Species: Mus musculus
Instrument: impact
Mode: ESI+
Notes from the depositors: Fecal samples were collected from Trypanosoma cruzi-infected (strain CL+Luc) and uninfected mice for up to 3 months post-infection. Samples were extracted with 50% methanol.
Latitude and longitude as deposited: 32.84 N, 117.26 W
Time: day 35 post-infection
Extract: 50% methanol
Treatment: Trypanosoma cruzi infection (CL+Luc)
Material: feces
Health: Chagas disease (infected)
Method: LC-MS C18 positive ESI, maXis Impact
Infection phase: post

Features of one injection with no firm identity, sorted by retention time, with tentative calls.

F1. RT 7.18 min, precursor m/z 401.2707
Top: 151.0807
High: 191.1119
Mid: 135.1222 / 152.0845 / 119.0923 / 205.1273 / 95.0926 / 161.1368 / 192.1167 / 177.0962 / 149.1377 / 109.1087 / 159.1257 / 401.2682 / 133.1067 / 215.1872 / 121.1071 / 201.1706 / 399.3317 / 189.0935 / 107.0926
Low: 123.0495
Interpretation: Ion formula probably C25H37O4+. Some main peaks are unassigned, so the spectrum may be mixed.

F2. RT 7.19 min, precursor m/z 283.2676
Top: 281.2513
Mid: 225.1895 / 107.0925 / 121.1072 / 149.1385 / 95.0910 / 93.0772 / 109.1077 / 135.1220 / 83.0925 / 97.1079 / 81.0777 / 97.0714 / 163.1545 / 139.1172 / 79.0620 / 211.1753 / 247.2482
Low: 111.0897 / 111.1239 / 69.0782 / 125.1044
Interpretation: Ion formula probably C18H35O2+. Some main peaks are unassigned, so the spectrum may be mixed.

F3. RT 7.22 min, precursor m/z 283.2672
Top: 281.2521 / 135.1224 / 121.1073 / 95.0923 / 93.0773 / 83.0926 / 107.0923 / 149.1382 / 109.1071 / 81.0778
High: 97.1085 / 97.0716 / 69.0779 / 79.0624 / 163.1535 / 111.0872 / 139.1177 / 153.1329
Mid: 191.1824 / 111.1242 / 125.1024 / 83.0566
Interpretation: Ion formula probably C18H35O2+. Some main peaks are unassigned, so the spectrum may be mixed.

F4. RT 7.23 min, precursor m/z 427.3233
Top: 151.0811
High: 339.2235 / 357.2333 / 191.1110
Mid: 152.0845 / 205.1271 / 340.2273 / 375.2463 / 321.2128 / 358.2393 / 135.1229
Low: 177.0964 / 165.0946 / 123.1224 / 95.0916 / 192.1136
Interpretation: Ion C28H43O3+, likely [M+H]+ of C28H42O3; structure open. Some main peaks are unassigned, so the spectrum may be mixed.

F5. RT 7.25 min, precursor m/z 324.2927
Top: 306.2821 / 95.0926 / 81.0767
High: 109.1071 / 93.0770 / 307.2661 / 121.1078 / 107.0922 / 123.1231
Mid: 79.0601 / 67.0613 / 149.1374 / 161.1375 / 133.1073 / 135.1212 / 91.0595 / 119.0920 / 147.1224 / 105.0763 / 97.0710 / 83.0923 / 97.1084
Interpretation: Ion formula probably C20H38NO2+. This scan alone may not settle the call. Some main peaks are unassigned, so the spectrum may be mixed.

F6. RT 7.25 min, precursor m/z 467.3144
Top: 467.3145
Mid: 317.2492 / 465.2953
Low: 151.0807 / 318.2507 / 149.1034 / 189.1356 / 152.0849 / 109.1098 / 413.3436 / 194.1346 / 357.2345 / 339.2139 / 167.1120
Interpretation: Ion formula probably C28H44NaO4+. This scan alone may not settle the call.

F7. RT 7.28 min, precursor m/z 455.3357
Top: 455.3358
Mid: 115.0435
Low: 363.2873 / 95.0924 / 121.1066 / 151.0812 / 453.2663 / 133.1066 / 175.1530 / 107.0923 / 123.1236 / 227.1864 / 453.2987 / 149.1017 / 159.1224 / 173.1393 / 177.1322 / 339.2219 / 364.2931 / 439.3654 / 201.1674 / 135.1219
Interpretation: Ion formula probably C24H48NaO6+. This scan alone may not settle the call.

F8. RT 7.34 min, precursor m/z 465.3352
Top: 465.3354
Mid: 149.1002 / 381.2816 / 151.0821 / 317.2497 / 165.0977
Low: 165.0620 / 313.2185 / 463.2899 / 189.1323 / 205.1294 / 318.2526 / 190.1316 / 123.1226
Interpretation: Ion formula probably C29H46NaO3+. Another ion of the same compound would help confirm this.

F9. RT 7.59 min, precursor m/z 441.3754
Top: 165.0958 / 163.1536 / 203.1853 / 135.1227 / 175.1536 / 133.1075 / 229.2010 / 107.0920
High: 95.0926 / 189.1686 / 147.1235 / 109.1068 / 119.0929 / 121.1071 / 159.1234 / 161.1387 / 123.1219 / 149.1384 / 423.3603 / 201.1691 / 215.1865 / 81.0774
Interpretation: The ion is C30H49O2+. This scan alone may not settle the call. Some main peaks are unassigned, so the spectrum may be mixed.

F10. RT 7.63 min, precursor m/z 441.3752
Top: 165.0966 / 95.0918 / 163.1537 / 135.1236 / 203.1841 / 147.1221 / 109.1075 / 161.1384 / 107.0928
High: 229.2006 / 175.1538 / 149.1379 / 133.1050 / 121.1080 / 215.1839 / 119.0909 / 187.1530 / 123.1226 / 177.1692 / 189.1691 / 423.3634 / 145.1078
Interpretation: The ion is C30H49O2+. Some main peaks are unassigned, so the spectrum may be mixed.

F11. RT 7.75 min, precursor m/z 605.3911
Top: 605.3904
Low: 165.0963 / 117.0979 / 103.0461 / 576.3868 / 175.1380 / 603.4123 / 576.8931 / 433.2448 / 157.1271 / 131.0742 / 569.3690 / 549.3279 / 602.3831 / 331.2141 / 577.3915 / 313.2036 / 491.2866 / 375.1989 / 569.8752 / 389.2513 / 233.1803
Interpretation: Neutral losses: 2 H2O to 569.3690, C4H8 to 549.3279. Formula: undetermined. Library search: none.

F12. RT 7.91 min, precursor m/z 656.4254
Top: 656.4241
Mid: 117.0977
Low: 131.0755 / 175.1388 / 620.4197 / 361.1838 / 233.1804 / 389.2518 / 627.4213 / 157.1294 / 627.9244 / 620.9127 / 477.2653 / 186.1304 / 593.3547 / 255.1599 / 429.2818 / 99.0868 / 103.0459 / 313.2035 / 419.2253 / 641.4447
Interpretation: Formula: undetermined. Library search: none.

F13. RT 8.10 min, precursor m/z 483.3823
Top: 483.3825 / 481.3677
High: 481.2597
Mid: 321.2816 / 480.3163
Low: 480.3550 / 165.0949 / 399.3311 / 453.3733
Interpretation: Ion formula probably C30H52NaO3+. This scan alone may not settle the call.

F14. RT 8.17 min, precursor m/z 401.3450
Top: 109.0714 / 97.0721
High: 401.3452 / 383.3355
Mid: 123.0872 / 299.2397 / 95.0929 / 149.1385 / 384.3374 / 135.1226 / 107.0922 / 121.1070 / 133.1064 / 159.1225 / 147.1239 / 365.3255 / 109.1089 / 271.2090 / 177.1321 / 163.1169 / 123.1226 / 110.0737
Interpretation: Ion C27H45O2+, likely [M+H]+ of C27H44O2; structure open. Some main peaks are unassigned, so the spectrum may be mixed.

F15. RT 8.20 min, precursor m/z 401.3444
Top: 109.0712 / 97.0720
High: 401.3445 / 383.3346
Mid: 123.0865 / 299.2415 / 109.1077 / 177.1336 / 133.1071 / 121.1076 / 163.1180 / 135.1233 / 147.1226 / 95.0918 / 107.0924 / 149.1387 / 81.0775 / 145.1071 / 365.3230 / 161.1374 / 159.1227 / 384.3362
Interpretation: Ion C27H45O2+, likely [M+H]+ of C27H44O2; structure open. Some main peaks are unassigned, so the spectrum may be mixed.

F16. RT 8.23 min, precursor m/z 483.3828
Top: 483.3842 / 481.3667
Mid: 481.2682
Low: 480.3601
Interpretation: Ion formula probably C30H52NaO3+.

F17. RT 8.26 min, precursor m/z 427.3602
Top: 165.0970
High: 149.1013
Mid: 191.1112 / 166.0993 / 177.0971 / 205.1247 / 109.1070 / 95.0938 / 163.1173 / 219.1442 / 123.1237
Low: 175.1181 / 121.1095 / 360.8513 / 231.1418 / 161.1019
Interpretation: Ion formula probably C29H47O2+. This scan alone may not settle the call. Some main peaks are unassigned, so the spectrum may be mixed.

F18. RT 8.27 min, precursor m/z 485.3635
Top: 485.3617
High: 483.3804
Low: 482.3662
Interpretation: The ion is C29H50NaO4+. Another ion of the same compound would help confirm this.

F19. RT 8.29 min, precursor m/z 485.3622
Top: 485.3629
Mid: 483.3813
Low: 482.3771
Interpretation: The ion is C29H50NaO4+. Another ion of the same compound would help confirm this.

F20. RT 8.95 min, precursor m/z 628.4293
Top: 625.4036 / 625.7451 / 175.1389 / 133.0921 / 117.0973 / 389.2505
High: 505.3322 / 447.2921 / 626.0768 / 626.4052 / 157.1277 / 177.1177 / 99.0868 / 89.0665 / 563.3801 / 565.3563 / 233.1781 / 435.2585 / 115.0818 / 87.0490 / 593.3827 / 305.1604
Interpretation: Likely siloxane background ion. This scan alone may not settle the call.

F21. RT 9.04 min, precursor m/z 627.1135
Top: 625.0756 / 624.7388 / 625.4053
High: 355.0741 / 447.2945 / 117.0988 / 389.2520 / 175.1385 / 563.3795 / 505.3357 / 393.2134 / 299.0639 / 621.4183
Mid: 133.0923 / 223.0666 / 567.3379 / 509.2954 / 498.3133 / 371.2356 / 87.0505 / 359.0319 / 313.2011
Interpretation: Likely siloxane background ion.

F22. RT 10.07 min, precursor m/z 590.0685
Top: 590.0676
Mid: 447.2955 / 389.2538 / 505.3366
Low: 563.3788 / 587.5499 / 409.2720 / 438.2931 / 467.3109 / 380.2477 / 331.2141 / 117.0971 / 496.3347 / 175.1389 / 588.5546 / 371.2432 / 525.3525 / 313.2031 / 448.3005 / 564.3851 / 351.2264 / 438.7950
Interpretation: Likely inorganic or metal-containing ion. This scan alone may not settle the call.

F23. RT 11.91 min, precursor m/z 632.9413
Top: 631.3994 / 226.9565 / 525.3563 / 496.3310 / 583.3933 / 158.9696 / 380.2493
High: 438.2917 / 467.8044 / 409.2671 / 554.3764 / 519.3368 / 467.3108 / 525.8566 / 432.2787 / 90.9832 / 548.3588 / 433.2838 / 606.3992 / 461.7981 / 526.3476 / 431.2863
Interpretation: Likely inorganic or metal-containing ion. This scan alone may not settle the call.

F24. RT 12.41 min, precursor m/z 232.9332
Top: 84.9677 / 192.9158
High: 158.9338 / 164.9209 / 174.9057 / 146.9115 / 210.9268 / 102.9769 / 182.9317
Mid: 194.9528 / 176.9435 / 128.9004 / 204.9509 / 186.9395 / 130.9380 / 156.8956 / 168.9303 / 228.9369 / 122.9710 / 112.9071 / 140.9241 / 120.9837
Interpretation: Likely inorganic or metal-containing ion.
